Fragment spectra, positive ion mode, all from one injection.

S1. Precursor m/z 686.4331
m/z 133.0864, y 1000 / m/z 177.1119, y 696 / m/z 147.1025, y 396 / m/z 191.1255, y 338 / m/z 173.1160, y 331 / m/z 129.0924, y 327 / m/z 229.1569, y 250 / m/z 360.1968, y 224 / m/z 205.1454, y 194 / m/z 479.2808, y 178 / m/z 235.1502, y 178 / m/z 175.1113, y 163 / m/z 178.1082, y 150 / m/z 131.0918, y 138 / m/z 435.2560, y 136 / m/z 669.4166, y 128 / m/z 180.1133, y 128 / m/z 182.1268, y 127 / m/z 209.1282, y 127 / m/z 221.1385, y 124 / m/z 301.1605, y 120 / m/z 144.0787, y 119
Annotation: Fragments with one fitting formula: 133.0864 C6H13O3+. Often a marker: 133.0864 (polyethylene glycol unit); isomers are possible. Eluted at 7.5 min.

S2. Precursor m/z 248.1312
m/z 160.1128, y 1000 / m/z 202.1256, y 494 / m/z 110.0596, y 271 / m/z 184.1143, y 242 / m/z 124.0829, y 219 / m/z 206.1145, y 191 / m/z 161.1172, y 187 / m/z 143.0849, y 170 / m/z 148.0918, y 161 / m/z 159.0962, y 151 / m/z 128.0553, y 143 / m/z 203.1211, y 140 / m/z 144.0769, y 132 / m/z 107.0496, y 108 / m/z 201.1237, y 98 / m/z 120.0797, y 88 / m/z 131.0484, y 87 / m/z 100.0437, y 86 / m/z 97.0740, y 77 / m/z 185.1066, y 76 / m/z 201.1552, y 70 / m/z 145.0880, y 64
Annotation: Tentative composition C11H22NO3S+. Class: Carboxylic acids and derivatives. Eluted at 7.9 min.
Assigned peaks: 107.0496 C7H7O+ | 110.0596 C6H8NO+ | 131.0484 C9H7O+ | 143.0849 C11H11+ | 160.1128 C11H14N+ loss of H8O3S | 202.1256 C10H20NOS+ loss of CH2O2

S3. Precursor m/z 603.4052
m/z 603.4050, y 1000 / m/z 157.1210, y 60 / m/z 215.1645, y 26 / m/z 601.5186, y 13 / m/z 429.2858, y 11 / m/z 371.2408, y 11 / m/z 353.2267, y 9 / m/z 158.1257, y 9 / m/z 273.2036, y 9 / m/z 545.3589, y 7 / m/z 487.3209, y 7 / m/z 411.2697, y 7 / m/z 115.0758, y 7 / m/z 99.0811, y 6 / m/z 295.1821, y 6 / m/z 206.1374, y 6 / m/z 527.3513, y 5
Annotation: Tentative composition C30H60NaO10+. Another ion of the same compound would help confirm this. Eluted at 10.7 min.

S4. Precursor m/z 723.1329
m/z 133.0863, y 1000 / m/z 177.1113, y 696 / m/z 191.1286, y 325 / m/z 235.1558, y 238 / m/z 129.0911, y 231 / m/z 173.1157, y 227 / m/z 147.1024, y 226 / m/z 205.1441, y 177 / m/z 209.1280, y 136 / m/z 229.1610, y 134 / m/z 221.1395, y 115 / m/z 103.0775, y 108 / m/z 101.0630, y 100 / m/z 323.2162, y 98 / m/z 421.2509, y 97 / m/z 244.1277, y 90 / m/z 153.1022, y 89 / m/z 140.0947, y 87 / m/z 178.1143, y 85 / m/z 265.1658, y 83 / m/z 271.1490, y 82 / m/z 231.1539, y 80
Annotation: Fragments with one fitting formula: 153.1022 C8H13N2O+, 147.1024 C7H15O3+, 133.0863 C6H13O3+, 129.0911 C7H13O2+. Often a marker: 133.0863 (polyethylene glycol unit); isomers are possible. Eluted at 7.5 min.

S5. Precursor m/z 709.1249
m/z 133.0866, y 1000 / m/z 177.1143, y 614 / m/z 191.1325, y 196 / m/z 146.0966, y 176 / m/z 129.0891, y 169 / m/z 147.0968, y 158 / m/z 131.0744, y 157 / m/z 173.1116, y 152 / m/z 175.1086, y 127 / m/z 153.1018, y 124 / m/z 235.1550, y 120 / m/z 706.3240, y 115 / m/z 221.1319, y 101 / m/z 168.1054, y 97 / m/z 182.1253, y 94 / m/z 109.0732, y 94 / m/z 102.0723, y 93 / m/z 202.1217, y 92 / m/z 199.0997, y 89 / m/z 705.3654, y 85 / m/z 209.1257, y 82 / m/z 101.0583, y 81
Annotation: Fragments with one fitting formula: 146.0966 C10H12N+, 133.0866 C6H13O3+. Often a marker: 133.0866 (polyethylene glycol unit); isomers are possible. Eluted at 7.0 min.

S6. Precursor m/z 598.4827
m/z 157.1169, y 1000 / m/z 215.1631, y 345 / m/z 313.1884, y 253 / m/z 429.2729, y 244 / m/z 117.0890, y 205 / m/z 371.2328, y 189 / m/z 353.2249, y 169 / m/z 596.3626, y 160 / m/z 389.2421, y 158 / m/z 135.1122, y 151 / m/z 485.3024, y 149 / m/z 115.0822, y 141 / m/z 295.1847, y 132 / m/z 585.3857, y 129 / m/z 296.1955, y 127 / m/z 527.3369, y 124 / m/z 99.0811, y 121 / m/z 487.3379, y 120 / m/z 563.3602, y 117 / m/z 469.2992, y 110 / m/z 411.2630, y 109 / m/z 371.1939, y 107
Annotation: Tentative composition C38H64NO4+. Some main peaks are unassigned, so the spectrum may be mixed. Eluted at 10.7 min.

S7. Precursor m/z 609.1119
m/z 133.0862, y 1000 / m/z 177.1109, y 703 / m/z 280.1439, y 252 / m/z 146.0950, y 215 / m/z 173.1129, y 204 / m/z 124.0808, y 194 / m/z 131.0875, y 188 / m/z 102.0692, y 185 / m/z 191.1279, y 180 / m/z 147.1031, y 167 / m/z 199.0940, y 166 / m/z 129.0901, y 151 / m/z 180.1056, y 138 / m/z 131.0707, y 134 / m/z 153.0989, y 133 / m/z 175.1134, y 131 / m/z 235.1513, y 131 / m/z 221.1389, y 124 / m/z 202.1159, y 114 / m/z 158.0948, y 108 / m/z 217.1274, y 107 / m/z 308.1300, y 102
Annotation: Fragments with one fitting formula: 133.0862 C6H13O3+, 131.0707 C6H11O3+. Often a marker: 133.0862 (polyethylene glycol unit); isomers are possible. Eluted at 6.9 min.

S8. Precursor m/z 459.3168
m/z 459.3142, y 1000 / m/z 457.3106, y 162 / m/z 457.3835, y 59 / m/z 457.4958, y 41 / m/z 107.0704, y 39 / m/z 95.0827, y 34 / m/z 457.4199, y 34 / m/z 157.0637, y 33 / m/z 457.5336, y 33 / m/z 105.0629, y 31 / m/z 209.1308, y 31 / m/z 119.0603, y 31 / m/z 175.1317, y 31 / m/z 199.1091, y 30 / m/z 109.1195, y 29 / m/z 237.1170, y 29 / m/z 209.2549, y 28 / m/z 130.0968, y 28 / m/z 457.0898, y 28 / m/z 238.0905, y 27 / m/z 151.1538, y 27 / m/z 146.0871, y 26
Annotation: Fragments with one fitting formula: 130.0968 C5H12N3O+, 119.0603 C7H7N2+, 107.0704 C4H11O3+. Eluted at 10.1 min.

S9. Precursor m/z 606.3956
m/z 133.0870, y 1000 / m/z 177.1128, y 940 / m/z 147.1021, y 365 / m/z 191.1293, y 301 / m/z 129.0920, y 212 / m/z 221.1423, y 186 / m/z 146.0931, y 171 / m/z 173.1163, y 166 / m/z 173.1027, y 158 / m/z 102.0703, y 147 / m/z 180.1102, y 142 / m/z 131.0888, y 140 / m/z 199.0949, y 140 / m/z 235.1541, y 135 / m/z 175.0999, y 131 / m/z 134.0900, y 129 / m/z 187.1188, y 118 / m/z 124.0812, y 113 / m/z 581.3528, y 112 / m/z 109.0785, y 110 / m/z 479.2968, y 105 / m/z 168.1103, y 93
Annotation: Fragments with one fitting formula: 173.1027 C6H13N4O2+, 147.1021 C7H15O3+. Eluted at 7.1 min.

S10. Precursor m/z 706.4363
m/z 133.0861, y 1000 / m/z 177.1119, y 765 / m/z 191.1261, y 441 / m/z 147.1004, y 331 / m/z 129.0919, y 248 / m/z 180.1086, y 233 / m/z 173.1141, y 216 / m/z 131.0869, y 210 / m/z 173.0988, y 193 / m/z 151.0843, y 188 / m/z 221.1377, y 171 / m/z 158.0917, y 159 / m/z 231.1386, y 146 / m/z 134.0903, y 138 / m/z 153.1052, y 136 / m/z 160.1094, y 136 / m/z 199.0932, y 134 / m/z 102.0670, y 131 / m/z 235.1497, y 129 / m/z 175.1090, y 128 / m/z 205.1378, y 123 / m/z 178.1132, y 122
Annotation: Fragments with one fitting formula: 158.0917 C6H12N3O2+, 133.0861 C6H13O3+. Often a marker: 133.0861 (polyethylene glycol unit); isomers are possible. Eluted at 7.2 min.

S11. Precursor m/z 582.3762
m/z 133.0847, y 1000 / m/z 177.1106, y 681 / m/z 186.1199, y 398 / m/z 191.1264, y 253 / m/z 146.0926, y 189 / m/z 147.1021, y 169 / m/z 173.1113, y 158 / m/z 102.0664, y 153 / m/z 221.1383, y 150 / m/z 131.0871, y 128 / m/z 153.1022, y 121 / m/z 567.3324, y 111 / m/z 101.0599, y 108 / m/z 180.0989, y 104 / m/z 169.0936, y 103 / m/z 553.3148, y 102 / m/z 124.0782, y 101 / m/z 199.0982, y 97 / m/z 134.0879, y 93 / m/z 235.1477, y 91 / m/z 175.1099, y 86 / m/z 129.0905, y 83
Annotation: Fragments with one fitting formula: 153.1022 C8H13N2O+, 147.1021 C7H15O3+, 101.0599 C5H9O2+. Eluted at 6.8 min.

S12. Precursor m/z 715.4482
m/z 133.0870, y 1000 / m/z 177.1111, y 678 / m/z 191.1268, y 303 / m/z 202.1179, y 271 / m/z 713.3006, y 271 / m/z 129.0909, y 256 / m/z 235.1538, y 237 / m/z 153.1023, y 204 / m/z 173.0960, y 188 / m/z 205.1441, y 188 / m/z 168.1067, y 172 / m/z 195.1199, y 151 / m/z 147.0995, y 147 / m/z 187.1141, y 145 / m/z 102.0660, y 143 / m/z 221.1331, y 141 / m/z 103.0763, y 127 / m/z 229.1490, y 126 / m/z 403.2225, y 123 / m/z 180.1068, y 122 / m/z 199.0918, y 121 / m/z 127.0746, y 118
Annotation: Fragments with one fitting formula: 153.1023 C8H13N2O+, 102.0660 C3H8N3O+. Eluted at 7.5 min.

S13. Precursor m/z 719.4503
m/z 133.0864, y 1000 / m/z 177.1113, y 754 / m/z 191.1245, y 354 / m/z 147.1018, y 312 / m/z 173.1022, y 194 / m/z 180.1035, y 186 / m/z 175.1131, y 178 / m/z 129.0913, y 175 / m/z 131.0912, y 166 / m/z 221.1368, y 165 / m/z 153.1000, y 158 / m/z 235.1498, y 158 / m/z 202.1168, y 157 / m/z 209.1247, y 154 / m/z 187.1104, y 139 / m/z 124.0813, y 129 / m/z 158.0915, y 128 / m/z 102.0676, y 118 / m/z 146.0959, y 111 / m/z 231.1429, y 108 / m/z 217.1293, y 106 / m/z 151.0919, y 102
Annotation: Fragments with one fitting formula: 147.1018 C7H15O3+, 146.0959 C10H12N+, 133.0864 C6H13O3+, 129.0913 C7H13O2+. Often a marker: 133.0864 (polyethylene glycol unit); isomers are possible. Eluted at 7.1 min.

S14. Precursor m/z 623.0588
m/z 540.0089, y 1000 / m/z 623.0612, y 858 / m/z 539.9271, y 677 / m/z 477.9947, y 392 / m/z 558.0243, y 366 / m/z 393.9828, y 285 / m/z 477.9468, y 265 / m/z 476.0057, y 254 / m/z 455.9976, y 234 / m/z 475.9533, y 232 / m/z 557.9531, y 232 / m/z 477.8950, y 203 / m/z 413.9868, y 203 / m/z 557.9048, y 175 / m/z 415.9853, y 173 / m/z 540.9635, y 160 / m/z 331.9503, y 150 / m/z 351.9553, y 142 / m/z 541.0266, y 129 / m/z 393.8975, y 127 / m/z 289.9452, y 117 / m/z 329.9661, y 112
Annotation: Likely inorganic or metal-containing ion. Eluted at 8.8 min.

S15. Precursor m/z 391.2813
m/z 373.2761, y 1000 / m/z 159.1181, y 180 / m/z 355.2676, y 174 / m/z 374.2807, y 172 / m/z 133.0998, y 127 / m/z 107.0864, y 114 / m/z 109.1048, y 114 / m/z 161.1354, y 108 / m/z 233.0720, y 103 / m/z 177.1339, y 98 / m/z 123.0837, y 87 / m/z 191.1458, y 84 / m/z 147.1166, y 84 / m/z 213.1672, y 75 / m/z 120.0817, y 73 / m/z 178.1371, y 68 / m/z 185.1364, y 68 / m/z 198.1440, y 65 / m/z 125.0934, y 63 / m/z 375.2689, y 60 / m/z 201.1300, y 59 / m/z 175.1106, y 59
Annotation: Tentative composition C22H40NaO4+. Eluted at 7.7 min.

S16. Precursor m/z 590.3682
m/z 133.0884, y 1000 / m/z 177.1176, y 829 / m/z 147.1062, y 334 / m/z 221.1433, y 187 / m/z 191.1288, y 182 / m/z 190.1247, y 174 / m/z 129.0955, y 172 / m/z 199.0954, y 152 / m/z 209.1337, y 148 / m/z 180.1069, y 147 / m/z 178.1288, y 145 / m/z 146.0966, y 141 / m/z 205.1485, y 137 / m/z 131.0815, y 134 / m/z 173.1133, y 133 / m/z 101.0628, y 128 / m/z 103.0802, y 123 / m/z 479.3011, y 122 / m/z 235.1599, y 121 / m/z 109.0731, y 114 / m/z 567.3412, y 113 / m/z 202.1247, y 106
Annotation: Fragments with one fitting formula: 146.0966 C10H12N+, 131.0815 C5H11N2O2+. Eluted at 7.1 min.

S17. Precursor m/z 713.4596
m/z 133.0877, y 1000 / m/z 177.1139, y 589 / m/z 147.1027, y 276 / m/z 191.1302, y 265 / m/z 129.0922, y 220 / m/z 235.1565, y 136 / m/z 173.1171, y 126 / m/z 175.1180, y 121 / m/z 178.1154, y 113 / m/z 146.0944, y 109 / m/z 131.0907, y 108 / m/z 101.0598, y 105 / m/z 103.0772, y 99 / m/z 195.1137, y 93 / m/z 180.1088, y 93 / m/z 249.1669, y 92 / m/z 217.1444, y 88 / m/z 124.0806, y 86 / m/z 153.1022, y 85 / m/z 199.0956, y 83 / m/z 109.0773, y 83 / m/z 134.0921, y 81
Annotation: Fragments with one fitting formula: 153.1022 C8H13N2O+, 101.0598 C5H9O2+. Eluted at 7.1 min.

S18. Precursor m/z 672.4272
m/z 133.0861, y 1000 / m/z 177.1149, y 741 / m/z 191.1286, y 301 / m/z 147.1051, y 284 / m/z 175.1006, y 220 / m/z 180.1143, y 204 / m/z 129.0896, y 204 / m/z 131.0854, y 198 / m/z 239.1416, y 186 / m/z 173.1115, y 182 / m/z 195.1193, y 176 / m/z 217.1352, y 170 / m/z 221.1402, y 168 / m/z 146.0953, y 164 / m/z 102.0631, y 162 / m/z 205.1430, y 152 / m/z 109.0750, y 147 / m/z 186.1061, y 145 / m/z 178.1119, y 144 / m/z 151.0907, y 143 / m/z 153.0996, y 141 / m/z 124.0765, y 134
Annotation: Fragments with one fitting formula: 133.0861 C6H13O3+, 131.0854 C10H11+, 124.0765 C7H10NO+. Often a marker: 133.0861 (polyethylene glycol unit); isomers are possible. Eluted at 7.0 min.

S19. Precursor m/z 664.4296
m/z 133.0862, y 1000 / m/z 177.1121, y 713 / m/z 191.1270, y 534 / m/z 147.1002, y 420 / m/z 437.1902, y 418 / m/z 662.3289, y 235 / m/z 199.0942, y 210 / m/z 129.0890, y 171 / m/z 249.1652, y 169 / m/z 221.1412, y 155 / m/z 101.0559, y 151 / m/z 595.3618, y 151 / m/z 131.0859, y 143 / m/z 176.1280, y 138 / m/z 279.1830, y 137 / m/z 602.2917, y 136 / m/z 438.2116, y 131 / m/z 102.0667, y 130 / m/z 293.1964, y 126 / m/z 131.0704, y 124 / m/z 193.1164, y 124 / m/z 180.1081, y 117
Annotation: Fragments with one fitting formula: 133.0862 C6H13O3+, 131.0859 C10H11+, 131.0704 C6H11O3+. Often a marker: 133.0862 (polyethylene glycol unit); isomers are possible. Eluted at 7.5 min.

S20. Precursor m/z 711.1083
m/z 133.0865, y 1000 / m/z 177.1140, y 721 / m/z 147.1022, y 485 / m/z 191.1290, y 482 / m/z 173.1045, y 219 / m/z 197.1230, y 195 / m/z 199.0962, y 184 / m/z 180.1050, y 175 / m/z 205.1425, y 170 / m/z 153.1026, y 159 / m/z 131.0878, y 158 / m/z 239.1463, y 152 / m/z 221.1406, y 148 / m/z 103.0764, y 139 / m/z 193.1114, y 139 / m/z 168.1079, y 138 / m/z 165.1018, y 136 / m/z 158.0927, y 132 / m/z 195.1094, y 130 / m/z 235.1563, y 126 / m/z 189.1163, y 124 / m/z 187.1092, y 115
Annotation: Fragments with one fitting formula: 153.1026 C8H13N2O+, 147.1022 C7H15O3+, 133.0865 C6H13O3+. Often a marker: 133.0865 (polyethylene glycol unit); isomers are possible. Eluted at 7.3 min.

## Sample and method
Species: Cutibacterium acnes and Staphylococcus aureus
Acquired on: maXis
Preparation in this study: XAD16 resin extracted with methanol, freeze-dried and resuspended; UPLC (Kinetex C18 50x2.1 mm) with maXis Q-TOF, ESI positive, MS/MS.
Strain: KPA171202 and JE2
Setting: anaerobic
Medium: BHI with XAD16
Treatment: coculture
Extract: methanol-water (4:1)
Method: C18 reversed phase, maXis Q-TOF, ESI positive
Material: culture XAD16 extract
Dataset: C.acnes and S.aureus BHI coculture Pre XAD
